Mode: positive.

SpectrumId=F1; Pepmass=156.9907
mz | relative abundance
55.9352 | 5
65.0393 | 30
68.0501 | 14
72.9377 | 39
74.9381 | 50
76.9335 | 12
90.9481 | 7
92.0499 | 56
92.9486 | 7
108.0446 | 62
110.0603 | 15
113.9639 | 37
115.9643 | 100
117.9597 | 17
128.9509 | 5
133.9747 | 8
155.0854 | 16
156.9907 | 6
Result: Likely inorganic or metal-containing ion. This scan alone may not settle the call. Estimated probability 0.78. Eluted at 2.6 min.

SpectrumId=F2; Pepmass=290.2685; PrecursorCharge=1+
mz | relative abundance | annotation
56.0502 | 10 | C3H6N+
57.0706 | 10 | C4H9+
58.0659 | 8 | C3H8N+
68.0501 | 4 | C4H6N+
71.0861 | 5 | C5H11+
74.0606 | 10 | C3H8NO+
88.0761 | 35 | C4H10NO+
92.0499 | 8 | 
108.0446 | 16 | 
116.0708 | 4 | C5H10NO2+
118.0863 | 6 | C5H12NO2+
122.0812 | 6 | C4H12NO3+
158.0067 | 20 | 
242.2475 | 33 | C15H32NO+ (loss of CH4O2)
243.2507 | 5 | 
288.2534 | 4 | 
288.2892 | 8 | 
290.2685 | 100 | C16H36NO3+ (precursor)
Result: Ion formula probably C16H36NO3+. Estimated probability 0.57. Eluted at 2.6 min.

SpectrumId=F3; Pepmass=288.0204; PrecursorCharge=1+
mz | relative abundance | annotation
65.0392 | 10 | C5H5+
68.0501 | 11 | C4H6N+
92.0498 | 43 | C6H6N+
93.0531 | 7 | 
108.0446 | 75 | C6H6NO+
109.0480 | 10 | 
110.0602 | 5 | C6H8NO+
132.0137 | 9 | 
156.0112 | 100 | C6H6NO2S+
157.0148 | 15 | 
158.0066 | 15 | 
286.0233 | 4 | 
288.0203 | 5 | C10H11ClN3O3S+ (precursor)
Result: Tentatively Cc1onc(NS(=O)(=O)c2ccc(N)cc2)c1Cl (C10H10ClN3O3S, [M+H]+). Estimated probability 0.67. Eluted at 2.6 min.
Ranked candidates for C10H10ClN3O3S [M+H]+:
  Cc1onc(NS(=O)(=O)c2ccc(N)cc2)c1Cl 0.67
  not listed 0.33

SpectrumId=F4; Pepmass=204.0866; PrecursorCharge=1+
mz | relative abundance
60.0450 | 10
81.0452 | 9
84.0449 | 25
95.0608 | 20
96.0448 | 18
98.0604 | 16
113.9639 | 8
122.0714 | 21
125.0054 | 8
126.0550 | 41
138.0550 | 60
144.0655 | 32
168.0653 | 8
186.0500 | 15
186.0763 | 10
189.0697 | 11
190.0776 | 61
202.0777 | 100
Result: Neutral losses: H2O to 186.0763, C2H4O2 to 144.0655. Small ions: 144.0655 C6H10NO3+, 138.0550 C7H8NO2+, 126.0550 C6H8NO2+, 122.0714 C6H8N3+, 98.0604 C5H8NO+, 96.0448 C5H6NO+, 95.0608 C5H7N2+, 84.0449 C4H6NO+, 81.0452 C4H5N2+. Eluted at 2.6 min.

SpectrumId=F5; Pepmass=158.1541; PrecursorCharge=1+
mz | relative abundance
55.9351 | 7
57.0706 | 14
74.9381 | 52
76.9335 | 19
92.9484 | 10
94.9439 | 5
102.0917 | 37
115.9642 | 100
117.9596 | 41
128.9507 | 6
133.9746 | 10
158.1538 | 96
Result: Ion formula C9H20NO+; adduct and structure open. This scan alone may not settle the call. Much of the strong signal is not assigned to this ion. Eluted at 2.7 min.

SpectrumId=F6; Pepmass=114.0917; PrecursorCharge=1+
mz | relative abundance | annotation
68.0501 | 3 | C4H6N+ (loss of C2H6O)
69.0341 | 11 | C4H5O+ (loss of C2H7N)
69.0705 | 9 | C5H9+ (loss of CH3NO)
70.0657 | 3 | C4H8N+ (loss of C2H4O)
72.9377 | 6 | 
74.9381 | 2 | 
79.0548 | 8 | C6H7+ (loss of H2O + NH3)
79.9971 | 1 | 
89.0024 | 15 | 
90.0010 | 7 | 
90.9482 | 2 | 
91.0009 | 2 | 
96.0811 | 6 | C6H10N+ (loss of H2O)
97.0651 | 3 | C6H9O+ (loss of NH3)
98.0076 | 3 | 
99.0064 | 2 | 
101.0117 | 1 | 
114.0915 | 100 | C6H12NO+ (precursor)
Result: C6H12NO+; most likely C6H11NO as [M+H]+. No structure assigned. Estimated probability 0.72. Eluted at 2.7 min.
Ranked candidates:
  Caprolactam, OC1=NCCCCC1 as [M+H]+ 0.43
  Aminocaproic acid, NCCCCCC(=O)O as [M+H-H2O]+ 0.05
  not listed 0.52

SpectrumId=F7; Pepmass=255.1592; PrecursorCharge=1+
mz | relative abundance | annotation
55.0550 | 8 | C4H7+
57.0706 | 27 | C4H9+
69.0705 | 10 | C5H9+
81.0704 | 13 | C6H9+
83.0860 | 10 | C6H11+
93.0704 | 9 | C7H9+
95.0859 | 19 | C7H11+
107.0857 | 11 | C8H11+
109.1014 | 33 | C8H13+
111.0807 | 10 | C7H11O+
137.0961 | 9 | C9H13O+
139.0752 | 13 | C8H11O2+
149.1325 | 15 | C11H17+
151.1480 | 11 | C11H19+
167.1430 | 9 | C11H19O+ (loss of C3H4O3)
195.1379 | 100 | C12H19O2+ (loss of C2H4O2)
196.1414 | 13 | 
255.1583 | 23 | C14H23O4+ (precursor)
Result: C14H23O4+; most likely C14H22O4 as [M+H]+. No structure assigned. Estimated probability 0.88. Eluted at 2.7 min.

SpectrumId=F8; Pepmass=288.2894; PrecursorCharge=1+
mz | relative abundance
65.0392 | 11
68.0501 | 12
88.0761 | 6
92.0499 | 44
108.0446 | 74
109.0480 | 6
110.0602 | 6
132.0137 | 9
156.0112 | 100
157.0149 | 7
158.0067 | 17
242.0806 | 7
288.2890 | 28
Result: C17H38NO2+; most likely C17H34O2 as [M+NH4]+. No structure assigned. Eluted at 2.7 min.

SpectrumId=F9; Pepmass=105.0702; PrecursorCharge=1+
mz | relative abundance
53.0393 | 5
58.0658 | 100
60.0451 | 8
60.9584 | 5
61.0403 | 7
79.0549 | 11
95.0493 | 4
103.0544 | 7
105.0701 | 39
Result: Ion formula C8H9+; adduct and structure open. This scan alone may not settle the call. Much of the strong signal is not assigned to this ion. Eluted at 2.7 min.

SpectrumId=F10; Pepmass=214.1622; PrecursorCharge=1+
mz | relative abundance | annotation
55.0550 | 27 | C4H7+
57.0706 | 31 | C4H9+
61.0111 | 47 | C2H5S+
67.0549 | 38 | C5H7+
69.0705 | 40 | C5H9+
71.0498 | 18 | 
81.0704 | 48 | C6H9+
83.0861 | 24 | C6H11+
85.0653 | 19 | 
88.0761 | 59 | 
93.0702 | 19 | C7H9+
95.0859 | 100 | C7H11+
97.0652 | 20 | 
109.1013 | 30 | C8H13+
131.9296 | 17 | 
133.9305 | 27 | 
161.1324 | 29 | 
191.1462 | 25 | 
Result: Ion formula probably C12H24NS+. Estimated probability 0.81. Eluted at 2.7 min.

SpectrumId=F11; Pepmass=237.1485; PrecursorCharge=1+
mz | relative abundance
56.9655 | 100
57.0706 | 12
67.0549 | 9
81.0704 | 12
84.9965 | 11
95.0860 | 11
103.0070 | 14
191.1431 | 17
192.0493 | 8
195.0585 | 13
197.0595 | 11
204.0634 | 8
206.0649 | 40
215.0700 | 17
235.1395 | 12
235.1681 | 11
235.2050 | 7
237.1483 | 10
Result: Ion formula probably C14H21O3+. Much of the strong signal is not assigned to this ion. Eluted at 2.7 min.

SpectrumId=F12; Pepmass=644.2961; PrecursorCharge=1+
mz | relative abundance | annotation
212.1068 | 8 | C14H14NO+
268.0964 | 100 | C16H14NO3+
269.0998 | 13 | 
286.1069 | 8 | C16H16NO4+
314.1382 | 21 | C18H20NO4+
319.0958 | 4 | C20H15O4+
333.1113 | 6 | 
489.6775 | 18 | 
Result: Tentatively Coumarin 314, CCOC(=O)c1cc2cc3c4c(c2oc1=O)CCCN4CCC3 (C18H19NO4, [2M+NH4]+). This ion alone may not settle the call. Estimated probability 0.67. Eluted at 2.7 min.

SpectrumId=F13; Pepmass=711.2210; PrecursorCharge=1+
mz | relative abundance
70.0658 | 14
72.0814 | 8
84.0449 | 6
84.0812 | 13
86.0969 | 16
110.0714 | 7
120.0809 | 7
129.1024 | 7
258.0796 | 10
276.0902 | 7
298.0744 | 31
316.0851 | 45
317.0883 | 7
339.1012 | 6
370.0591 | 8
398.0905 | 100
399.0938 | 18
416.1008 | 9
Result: Small ions: 129.1024 C6H13N2O+, 120.0809 C8H10N+, 110.0714 C5H8N3+, 86.0969 C5H12N+, 84.0812 C5H10N+, 84.0449 C4H6NO+. Eluted at 2.7 min.

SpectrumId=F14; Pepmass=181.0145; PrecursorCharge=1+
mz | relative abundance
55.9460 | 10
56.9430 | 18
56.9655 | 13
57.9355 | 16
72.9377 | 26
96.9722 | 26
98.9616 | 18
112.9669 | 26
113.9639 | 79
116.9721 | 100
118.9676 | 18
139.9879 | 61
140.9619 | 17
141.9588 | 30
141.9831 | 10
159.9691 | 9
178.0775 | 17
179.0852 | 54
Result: Likely inorganic or metal-containing ion. Estimated probability 0.80. Eluted at 2.8 min.

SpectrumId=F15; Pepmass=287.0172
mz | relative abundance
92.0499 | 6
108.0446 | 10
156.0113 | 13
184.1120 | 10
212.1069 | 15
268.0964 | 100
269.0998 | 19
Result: Small ions: 108.0446 C6H6NO+. Eluted at 2.8 min.

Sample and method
Organism: Mus musculus
Instrument: Q Exactive
Run details: method: C8 column, positive mode, Q Exactive; run type: standard
Data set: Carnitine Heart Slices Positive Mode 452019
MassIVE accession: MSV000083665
